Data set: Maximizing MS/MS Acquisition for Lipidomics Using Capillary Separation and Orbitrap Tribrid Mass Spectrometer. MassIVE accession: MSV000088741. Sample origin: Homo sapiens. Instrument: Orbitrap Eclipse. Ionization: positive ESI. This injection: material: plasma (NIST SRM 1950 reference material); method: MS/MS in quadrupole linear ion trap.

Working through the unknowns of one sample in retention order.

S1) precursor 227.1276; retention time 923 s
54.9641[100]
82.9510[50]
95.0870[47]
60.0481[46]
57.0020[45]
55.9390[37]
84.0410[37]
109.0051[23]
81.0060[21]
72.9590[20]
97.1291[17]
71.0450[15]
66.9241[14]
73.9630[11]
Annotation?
Composition C12H19O4+; not identified further. A better scan would help confirm this. Much of the strong signal is not assigned to this ion.

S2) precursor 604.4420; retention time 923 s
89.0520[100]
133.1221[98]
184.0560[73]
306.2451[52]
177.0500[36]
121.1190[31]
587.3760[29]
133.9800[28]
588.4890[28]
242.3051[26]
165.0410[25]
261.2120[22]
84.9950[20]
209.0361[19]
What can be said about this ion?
Composition C32H62NO9+; not identified further. A better scan would help confirm this. Much of the strong signal is not assigned to this ion.

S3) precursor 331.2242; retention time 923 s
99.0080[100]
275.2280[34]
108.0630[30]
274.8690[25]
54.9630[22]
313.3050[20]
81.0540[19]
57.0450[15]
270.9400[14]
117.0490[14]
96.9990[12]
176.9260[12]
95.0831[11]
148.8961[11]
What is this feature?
Best ion formula, uncertain: C19H32NaO3+. Another ion of the same compound would help confirm this.

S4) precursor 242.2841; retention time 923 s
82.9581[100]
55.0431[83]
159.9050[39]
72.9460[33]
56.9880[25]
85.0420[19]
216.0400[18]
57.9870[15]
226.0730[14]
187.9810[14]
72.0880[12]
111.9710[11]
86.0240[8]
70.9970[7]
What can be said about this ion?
Best ion formula, uncertain: C16H36N+. Much of the strong signal is not assigned to this ion.

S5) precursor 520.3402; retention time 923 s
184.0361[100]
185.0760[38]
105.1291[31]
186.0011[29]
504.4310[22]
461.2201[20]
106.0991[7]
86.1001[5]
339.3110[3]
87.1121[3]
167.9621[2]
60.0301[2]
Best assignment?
Composition C26H51NO7P+; not identified further. A better scan would help confirm this. Much of the strong signal is not assigned to this ion.

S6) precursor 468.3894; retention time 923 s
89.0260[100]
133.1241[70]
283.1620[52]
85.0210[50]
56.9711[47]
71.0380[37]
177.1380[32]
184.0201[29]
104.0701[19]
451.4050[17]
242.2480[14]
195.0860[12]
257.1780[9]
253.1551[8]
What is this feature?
Best ion formula, uncertain: C24H54NO7+. A better scan would help confirm this.

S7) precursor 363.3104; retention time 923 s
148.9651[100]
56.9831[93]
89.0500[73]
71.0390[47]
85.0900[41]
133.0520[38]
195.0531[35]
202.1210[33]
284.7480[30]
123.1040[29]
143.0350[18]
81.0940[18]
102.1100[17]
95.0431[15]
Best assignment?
Composition C20H43O5+; not identified further. A better scan would help confirm this. Much of the strong signal is not assigned to this ion.

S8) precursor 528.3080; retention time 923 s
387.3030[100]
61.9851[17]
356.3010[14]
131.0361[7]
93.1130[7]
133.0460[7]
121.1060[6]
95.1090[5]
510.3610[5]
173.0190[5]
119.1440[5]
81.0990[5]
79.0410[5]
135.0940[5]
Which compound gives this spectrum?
A weak lead: LPE 22:5, C27H46NO7P, [M+H]+. A better scan would help confirm this. (p = 0.69)

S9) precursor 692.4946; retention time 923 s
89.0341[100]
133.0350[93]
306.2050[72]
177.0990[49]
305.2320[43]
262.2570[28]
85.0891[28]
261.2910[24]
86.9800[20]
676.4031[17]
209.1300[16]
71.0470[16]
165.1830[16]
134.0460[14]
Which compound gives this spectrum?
Best ion formula, uncertain: C36H70NO11+. A better scan would help confirm this.

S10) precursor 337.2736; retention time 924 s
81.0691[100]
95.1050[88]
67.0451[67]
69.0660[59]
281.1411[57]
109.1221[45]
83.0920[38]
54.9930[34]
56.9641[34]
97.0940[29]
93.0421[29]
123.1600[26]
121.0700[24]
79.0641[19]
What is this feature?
Composition C21H37O3+; not identified further. Much of the strong signal is not assigned to this ion.

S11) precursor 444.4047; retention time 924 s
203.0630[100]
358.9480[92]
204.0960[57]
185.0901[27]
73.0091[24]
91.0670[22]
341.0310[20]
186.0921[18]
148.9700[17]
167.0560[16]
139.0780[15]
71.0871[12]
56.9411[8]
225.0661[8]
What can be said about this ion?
Composition C26H54NO4+; not identified further. A better scan would help confirm this. Much of the strong signal is not assigned to this ion.

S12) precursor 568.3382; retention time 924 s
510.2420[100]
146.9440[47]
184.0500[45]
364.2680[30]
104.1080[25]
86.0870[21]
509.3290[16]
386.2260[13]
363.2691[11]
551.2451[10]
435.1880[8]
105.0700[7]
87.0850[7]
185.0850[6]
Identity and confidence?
Composition C28H52NNaO7P+; not identified further. A better scan would help confirm this.

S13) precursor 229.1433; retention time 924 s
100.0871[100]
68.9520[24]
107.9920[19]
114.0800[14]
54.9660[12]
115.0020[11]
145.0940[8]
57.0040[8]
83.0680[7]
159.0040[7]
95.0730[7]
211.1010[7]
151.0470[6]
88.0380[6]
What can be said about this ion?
Unassigned.

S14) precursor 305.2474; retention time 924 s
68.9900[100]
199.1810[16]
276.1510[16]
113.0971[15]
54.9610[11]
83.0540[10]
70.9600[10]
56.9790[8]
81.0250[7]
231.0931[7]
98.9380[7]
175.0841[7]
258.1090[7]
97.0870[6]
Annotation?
Best ion formula, uncertain: C20H33O2+. Much of the strong signal is not assigned to this ion.

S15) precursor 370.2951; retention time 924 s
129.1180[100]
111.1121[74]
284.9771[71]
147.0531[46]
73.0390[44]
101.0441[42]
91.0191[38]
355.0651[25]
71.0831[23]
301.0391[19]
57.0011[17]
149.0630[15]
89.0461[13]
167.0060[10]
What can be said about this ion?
Best ion formula, uncertain: C21H40NO4+. Much of the strong signal is not assigned to this ion.

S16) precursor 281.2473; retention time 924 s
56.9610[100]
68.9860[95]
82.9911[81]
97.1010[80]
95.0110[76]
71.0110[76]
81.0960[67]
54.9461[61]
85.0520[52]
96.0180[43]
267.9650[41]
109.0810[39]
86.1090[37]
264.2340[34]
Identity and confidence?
Best ion formula, uncertain: C18H33O2+. Much of the strong signal is not assigned to this ion.

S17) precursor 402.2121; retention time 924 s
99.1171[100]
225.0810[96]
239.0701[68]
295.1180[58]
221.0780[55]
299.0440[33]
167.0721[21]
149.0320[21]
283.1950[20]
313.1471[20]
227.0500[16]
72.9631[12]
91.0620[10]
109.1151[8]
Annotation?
Likely siloxane background ion. A better scan would help confirm this. (p = 0.93)

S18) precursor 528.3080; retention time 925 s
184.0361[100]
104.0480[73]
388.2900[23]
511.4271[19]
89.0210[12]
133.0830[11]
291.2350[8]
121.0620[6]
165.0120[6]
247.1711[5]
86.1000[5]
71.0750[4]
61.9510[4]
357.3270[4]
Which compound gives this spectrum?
Composition C27H47NO7P+; not identified further. A better scan would help confirm this.

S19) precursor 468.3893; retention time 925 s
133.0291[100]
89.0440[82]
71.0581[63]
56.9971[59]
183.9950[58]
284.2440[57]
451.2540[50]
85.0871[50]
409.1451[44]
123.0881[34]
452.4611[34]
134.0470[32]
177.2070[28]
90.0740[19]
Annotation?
Best ion formula, uncertain: C24H54NO7+. A better scan would help confirm this. Much of the strong signal is not assigned to this ion.

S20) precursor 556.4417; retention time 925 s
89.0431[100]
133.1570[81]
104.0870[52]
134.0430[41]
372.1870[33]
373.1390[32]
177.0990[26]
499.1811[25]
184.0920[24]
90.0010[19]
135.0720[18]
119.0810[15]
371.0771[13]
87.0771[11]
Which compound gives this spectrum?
Composition C28H62NO9+; not identified further. A better scan would help confirm this. Much of the strong signal is not assigned to this ion.

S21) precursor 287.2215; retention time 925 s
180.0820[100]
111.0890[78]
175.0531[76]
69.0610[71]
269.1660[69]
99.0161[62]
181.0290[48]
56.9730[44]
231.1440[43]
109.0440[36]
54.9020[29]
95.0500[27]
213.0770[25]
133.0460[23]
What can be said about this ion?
Unknown.

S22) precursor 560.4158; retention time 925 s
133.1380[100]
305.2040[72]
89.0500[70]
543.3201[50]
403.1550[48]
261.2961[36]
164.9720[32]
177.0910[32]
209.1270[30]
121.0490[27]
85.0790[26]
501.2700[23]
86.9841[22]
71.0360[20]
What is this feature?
Composition C30H58NO8+; not identified further. A better scan would help confirm this. Much of the strong signal is not assigned to this ion.

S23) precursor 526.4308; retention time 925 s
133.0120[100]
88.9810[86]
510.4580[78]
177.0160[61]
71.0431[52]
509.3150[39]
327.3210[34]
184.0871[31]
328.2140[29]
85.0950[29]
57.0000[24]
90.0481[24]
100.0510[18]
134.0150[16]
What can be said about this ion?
Composition C27H60NO8+; not identified further. A better scan would help confirm this. Much of the strong signal is not assigned to this ion.

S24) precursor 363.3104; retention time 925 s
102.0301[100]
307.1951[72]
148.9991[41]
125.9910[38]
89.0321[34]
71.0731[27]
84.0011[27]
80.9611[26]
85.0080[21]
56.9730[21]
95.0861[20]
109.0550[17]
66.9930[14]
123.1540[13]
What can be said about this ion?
Composition C20H43O5+; not identified further. A better scan would help confirm this. Much of the strong signal is not assigned to this ion.

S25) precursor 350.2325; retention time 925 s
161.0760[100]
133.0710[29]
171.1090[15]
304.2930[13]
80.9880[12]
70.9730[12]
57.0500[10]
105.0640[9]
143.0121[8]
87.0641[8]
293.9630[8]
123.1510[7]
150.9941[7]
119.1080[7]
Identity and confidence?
Best ion formula, uncertain: C20H32NO4+. A better scan would help confirm this. Much of the strong signal is not assigned to this ion.

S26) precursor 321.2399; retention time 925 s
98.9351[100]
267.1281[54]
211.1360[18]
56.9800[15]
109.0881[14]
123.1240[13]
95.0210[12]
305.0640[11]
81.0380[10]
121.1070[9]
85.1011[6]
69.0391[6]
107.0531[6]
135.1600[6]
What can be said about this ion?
Best ion formula, uncertain: C18H34NaO3+. Another ion of the same compound would help confirm this. Much of the strong signal is not assigned to this ion.

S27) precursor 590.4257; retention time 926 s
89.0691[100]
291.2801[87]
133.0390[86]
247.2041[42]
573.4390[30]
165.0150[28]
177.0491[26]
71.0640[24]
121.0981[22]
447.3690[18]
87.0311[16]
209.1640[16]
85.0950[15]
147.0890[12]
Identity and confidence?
Composition C31H60NO9+; not identified further. A better scan would help confirm this. Much of the strong signal is not assigned to this ion.

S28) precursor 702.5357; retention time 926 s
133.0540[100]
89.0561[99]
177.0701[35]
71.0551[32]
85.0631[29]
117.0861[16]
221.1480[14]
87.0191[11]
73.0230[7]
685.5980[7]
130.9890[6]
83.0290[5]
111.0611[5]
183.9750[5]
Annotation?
Composition C35H76NO12+; not identified further. A better scan would help confirm this. Much of the strong signal is not assigned to this ion.

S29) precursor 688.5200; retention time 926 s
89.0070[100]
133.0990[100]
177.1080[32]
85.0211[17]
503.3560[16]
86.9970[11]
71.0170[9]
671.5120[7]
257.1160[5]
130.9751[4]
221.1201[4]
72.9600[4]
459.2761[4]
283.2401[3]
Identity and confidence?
Best ion formula, uncertain: C34H74NO12+. A better scan would help confirm this. Much of the strong signal is not assigned to this ion.
